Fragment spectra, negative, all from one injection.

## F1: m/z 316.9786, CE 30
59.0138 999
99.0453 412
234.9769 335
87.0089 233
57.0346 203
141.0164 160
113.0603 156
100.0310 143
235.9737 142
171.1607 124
Reads as salt cluster ion (C2H11O9Na6-). (p = 0.93) The spectrum may be mixed. It comes off at 1683 s.

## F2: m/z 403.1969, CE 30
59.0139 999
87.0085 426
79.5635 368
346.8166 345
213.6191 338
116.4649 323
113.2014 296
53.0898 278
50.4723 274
Best ion formula, uncertain: C19H31O9-. Some main peaks are unassigned, so the spectrum may be mixed. It comes off at 1682 s.

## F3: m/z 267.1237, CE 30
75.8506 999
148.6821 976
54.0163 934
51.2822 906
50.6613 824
Best ion formula, uncertain: C14H19O5-. Another ion of the same compound would help confirm this. The spectrum may be mixed. It comes off at 1682 s.

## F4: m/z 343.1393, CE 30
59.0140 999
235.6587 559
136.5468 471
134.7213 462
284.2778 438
Composition C16H23O8-; not identified further. A better scan would help confirm this. Some main peaks are unassigned, so the spectrum may be mixed. The spectrum may be mixed. It comes off at 1682 s.

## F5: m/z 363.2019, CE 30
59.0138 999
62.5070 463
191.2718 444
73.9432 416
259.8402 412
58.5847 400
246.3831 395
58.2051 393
Best ion formula, uncertain: C17H31O8-. Some main peaks are unassigned, so the spectrum may be mixed. It comes off at 1683 s.

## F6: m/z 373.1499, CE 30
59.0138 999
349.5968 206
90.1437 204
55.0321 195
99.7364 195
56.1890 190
Best ion formula, uncertain: C17H25O9-. A better scan would help confirm this. (p = 0.86) The spectrum may be mixed. It comes off at 1683 s.
Annotated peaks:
m/z 59.0138 C2H3O2-

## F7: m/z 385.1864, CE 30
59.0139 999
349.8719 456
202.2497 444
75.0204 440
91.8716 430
Best ion formula, uncertain: C19H29O8-. A better scan would help confirm this. Some main peaks are unassigned, so the spectrum may be mixed. The spectrum may be mixed. It comes off at 1682 s.

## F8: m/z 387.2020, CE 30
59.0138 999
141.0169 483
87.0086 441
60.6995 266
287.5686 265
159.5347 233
Best ion formula, uncertain: C19H31O8-. (p = 0.57) The spectrum may be mixed. It comes off at 1682 s.
Annotated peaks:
m/z 87.0086 C3H3O3-
m/z 59.0138 C2H3O2-

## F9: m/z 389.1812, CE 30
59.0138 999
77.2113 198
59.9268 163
Composition C18H29O9-; not identified further. (p = 0.96). It comes off at 1683 s.
Annotated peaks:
m/z 59.0138 C2H3O2-

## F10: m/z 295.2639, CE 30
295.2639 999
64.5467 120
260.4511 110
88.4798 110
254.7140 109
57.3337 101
Best ion formula, uncertain: C19H35O2-. A better scan would help confirm this. It comes off at 1683 s.

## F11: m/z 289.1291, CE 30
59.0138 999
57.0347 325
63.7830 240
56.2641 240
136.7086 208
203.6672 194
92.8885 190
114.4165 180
Best ion formula, uncertain: C13H21O7-. (p = 0.73). It comes off at 1682 s.
Annotated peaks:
m/z 59.0138 C2H3O2-
m/z 57.0347 C3H5O-

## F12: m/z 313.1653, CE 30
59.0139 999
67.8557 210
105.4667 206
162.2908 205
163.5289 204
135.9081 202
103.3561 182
Composition C16H25O6-; not identified further. A better scan would help confirm this. Some main peaks are unassigned, so the spectrum may be mixed. The spectrum may be mixed. It comes off at 1683 s.

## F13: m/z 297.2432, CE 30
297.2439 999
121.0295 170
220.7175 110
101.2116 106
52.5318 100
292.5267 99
Composition C18H33O3-; not identified further. A better scan would help confirm this. The spectrum may be mixed. It comes off at 1683 s.

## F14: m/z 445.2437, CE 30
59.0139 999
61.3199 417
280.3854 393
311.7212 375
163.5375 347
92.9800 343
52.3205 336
Best ion formula, uncertain: C22H37O9-. A better scan would help confirm this. Some main peaks are unassigned, so the spectrum may be mixed. The spectrum may be mixed. It comes off at 1683 s.

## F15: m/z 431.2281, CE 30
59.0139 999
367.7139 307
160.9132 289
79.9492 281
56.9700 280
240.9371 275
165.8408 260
Composition C21H35O9-; not identified further. A better scan would help confirm this. Some main peaks are unassigned, so the spectrum may be mixed. It comes off at 1683 s.

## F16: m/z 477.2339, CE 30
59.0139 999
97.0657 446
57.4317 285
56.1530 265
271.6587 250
Best ion formula, uncertain: C22H37O11-. (p = 0.66) The spectrum may be mixed. It comes off at 1682 s.
Annotated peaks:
m/z 97.0657 C6H9O-
m/z 59.0139 C2H3O2-

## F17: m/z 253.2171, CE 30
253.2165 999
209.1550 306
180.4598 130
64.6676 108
Likely formula C16H30O2 ([M-H]-, ion C16H29O2-). A better scan would help confirm this. (p = 0.73). It comes off at 1682 s.
Annotated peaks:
m/z 253.2165 C16H29O2- (precursor)
m/z 209.1550 C13H21O2-

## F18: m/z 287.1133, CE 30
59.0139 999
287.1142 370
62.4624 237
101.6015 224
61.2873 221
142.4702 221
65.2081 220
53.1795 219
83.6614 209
Composition C13H19O7-; not identified further. A better scan would help confirm this. Some main peaks are unassigned, so the spectrum may be mixed. It comes off at 1683 s.

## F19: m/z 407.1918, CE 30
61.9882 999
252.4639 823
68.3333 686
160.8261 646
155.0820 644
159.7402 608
Best ion formula, uncertain: C18H31O10-. A better scan would help confirm this. Some main peaks are unassigned, so the spectrum may be mixed. It comes off at 1682 s.

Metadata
Species: Caenorhabditis elegans
Mass spectrometer: Thermo Orbitrap ID-X Tribrid
Run details: genotype: wild type; medium: NGM plates with OP50, 51 mM NaCl; time: day 1 adult; material: whole worms (day 1 adults); method: negative mode lipidomics, C18; chromatography: Reversed phase; Thermo Accucore Vanquish C18+ UHPLC (100 x 2.1mm, 1.5um)
Dataset: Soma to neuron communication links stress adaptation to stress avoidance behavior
